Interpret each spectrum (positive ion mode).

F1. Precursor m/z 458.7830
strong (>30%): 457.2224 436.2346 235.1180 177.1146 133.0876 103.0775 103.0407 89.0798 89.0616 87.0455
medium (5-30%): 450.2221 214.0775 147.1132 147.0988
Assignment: Fragments with one fitting formula: 87.0455 C4H7O2+. Elutes at 3.4 min.

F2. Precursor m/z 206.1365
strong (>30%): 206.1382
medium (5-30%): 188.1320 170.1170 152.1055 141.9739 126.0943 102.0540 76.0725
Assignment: Precursor loses 2 H2O to 170.1170, 3 H2O to 152.1055. The ion is C9H20NO4+. This scan alone may not settle the call. Elutes at 3.4 min.

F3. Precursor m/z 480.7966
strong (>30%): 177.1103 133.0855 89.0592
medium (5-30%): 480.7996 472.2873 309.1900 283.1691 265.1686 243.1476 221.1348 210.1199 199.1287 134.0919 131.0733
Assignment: Fragments with one fitting formula: 89.0592 C4H9O2+. Elutes at 3.4 min.

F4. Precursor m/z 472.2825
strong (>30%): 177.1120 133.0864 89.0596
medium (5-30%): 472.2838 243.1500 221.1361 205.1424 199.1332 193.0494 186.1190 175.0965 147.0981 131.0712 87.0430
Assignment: Fragments with one fitting formula: 89.0596 C4H9O2+, 87.0430 C4H7O2+. Elutes at 3.4 min.

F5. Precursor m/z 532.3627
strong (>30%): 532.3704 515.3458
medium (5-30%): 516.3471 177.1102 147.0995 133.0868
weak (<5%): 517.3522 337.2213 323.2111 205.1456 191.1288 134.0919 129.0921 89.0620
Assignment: Tentative composition C24H54NO11+. This scan alone may not settle the call. (p = 0.75). Elutes at 3.5 min.
Candidates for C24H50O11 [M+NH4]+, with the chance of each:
  0.19 CCCCOCCOCCOCCOCCOCCOCCOCCOCCOCCOCCO
  0.81 other

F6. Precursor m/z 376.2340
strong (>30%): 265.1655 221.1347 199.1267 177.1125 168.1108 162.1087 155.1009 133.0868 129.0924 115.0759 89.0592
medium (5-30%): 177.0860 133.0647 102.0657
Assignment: Fragments with one fitting formula: 129.0924 C7H13O2+, 89.0592 C4H9O2+. Elutes at 3.5 min.

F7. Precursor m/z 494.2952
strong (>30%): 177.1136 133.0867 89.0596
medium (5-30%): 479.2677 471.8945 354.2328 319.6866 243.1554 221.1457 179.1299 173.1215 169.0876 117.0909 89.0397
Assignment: Fragments with one fitting formula: 89.0596 C4H9O2+. Elutes at 3.5 min.

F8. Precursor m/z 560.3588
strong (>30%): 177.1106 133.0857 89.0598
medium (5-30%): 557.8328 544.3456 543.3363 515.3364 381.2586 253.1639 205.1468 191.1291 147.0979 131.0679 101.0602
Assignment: Precursor loses NH3 to 543.3363, CH3NO to 515.3364. Fragments with one fitting formula: 89.0598 C4H9O2+. Elutes at 3.5 min.

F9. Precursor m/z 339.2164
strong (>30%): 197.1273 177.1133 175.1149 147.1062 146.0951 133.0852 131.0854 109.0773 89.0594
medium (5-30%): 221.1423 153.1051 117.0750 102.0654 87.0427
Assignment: Fragments with one fitting formula: 109.0773 C6H9N2+, 89.0594 C4H9O2+, 87.0427 C4H7O2+. Elutes at 3.5 min.

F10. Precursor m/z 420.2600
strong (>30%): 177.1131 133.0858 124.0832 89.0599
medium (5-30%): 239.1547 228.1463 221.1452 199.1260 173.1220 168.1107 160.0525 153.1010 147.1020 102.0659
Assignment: Fragments with one fitting formula: 89.0599 C4H9O2+. Elutes at 3.6 min.

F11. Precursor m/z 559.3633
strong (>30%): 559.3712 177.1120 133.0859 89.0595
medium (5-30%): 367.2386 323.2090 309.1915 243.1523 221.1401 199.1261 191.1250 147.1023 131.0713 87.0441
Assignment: Fragments with one fitting formula: 89.0595 C4H9O2+, 87.0441 C4H7O2+. Elutes at 3.6 min.

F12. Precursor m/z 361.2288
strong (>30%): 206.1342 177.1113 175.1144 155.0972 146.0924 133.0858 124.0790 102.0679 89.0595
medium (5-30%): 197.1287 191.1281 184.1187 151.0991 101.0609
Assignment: Fragments with one fitting formula: 89.0595 C4H9O2+. Elutes at 3.6 min.

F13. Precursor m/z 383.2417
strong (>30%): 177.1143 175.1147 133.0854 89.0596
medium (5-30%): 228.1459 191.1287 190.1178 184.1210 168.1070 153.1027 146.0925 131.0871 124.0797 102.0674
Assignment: Fragments with one fitting formula: 89.0596 C4H9O2+. Elutes at 3.6 min.

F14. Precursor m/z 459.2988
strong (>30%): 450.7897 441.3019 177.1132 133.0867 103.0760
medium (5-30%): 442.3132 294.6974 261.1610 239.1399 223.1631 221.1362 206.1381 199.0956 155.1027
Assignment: Unknown. Elutes at 3.6 min.

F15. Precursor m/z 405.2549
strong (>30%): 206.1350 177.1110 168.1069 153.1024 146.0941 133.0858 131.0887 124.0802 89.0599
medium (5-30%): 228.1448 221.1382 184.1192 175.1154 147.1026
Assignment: Fragments with one fitting formula: 89.0599 C4H9O2+. Elutes at 3.6 min.

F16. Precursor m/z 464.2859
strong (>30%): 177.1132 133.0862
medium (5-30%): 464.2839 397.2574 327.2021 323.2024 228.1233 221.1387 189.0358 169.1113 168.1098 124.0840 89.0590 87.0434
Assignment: Fragments with one fitting formula: 89.0590 C4H9O2+, 87.0434 C4H7O2+. Elutes at 3.7 min.

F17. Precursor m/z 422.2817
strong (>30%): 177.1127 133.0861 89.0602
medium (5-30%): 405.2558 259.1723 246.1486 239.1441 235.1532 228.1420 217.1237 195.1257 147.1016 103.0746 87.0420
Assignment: Precursor loses NH3 to 405.2558. Fragments with one fitting formula: 89.0602 C4H9O2+. Elutes at 3.7 min.

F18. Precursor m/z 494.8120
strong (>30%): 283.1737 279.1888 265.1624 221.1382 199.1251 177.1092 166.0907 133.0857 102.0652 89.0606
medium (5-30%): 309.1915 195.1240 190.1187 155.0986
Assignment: Fragments with one fitting formula: 89.0606 C4H9O2+. Elutes at 3.7 min.

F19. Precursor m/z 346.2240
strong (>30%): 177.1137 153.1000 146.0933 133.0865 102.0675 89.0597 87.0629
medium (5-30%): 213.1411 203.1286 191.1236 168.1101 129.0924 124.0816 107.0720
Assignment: Fragments with one fitting formula: 129.0924 C7H13O2+, 89.0597 C4H9O2+. Elutes at 3.7 min.

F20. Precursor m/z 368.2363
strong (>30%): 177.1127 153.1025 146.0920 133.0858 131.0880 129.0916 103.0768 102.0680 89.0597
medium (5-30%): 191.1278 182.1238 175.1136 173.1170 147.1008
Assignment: Fragments with one fitting formula: 103.0768 C5H11O2+, 89.0597 C4H9O2+. Elutes at 3.7 min.

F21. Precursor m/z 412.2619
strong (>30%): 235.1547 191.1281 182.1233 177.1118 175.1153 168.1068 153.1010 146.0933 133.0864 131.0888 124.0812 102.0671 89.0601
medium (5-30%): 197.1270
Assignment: Fragments with one fitting formula: 89.0601 C4H9O2+. Elutes at 3.8 min.

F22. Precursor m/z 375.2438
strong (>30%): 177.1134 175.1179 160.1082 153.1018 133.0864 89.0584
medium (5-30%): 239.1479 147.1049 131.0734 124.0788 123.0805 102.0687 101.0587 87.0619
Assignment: Fragments with one fitting formula: 89.0584 C4H9O2+. Elutes at 3.9 min.

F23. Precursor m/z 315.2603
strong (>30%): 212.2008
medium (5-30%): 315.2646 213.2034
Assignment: Tentatively 2-[3-(decanoylamino)propyl-dimethylazaniumyl]acetate, CCCCCCCCCC(=O)NCCC[N+](C)(C)CC(=O)[O-] (C17H34N2O3, [M+H]+). (p = 0.54). Elutes at 4.0 min.
Candidates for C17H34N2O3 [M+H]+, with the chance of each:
  0.54 2-[3-(decanoylamino)propyl-dimethylazaniumyl]acetate, CCCCCCCCCC(=O)NCCC[N+](C)(C)CC(=O)[O-]
  0.46 other

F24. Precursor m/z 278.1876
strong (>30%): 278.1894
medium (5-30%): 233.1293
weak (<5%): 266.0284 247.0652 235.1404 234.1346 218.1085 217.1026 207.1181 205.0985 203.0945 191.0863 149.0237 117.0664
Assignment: Precursor loses C2H7N to 233.1293. The ion is C20H24N+. This scan alone may not settle the call. Elutes at 4.1 min.

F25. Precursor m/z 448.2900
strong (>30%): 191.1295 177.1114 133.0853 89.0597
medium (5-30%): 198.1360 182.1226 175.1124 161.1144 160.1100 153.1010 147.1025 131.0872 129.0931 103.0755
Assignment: Fragment formulas: 177.1114 C8H17O4+, 160.1100 C11H14N+, 147.1025 C7H15O3+, 133.0853 C6H13O3+, 131.0872 C10H11+, 89.0597 C4H9O2+. Tentative composition C22H42NO8+. (p = 0.57). Elutes at 4.2 min.

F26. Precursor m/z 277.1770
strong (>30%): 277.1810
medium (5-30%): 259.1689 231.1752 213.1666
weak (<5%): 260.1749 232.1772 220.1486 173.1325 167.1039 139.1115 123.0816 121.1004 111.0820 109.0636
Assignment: Tentative composition C17H25O3+. This scan alone may not settle the call. (p = 0.89). Elutes at 4.3 min.

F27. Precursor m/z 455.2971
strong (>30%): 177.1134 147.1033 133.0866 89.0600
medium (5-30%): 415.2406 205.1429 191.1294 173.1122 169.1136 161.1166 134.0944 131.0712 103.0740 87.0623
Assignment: Fragments with one fitting formula: 89.0600 C4H9O2+. Elutes at 4.4 min.

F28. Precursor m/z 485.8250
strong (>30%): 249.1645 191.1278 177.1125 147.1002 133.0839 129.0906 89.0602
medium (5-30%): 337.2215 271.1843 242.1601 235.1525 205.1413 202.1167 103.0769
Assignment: Fragments with one fitting formula: 103.0769 C5H11O2+, 89.0602 C4H9O2+. Elutes at 4.4 min.

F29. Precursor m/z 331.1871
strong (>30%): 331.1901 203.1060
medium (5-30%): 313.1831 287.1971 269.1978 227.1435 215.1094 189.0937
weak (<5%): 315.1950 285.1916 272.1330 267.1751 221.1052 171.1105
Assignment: Precursor loses CO2 to 287.1971. Ion C20H27O4+, likely [M+H]+ of C20H26O4; structure open. This scan alone may not settle the call. (p = 0.72). Elutes at 4.4 min.

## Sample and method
Organism or sample type: Homo sapiens
Acquired on: maXis
Preparation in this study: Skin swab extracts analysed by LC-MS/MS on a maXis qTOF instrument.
Sample: material: skin swab extract
Title: skin swabs
Keywords: skin swabs, lesions
Accession: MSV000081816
